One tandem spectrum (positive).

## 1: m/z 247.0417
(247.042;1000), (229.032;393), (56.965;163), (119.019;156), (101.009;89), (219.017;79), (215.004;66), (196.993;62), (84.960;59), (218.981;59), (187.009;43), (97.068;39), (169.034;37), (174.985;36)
Ion formula C7H12NaO8+; adduct and structure open. This scan alone may not settle the call. Elutes at 3.8 min.

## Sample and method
Organism or sample type: Arabidopsis thaliana
Mass spectrometer: Q Exactive
Preparation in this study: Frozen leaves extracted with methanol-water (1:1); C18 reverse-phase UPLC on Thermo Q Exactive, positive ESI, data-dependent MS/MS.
Sample metadata: genotype: sulfotransferase 2a mutant; extract: methanol-water (1:1); treatment: wounding; setting: far-red enriched light; material: leaves; method: C18 reverse phase, positive ESI, Q Exactive; time: 3 h after wounding
Title: Athaliana WT mutant 0-6h positive mode
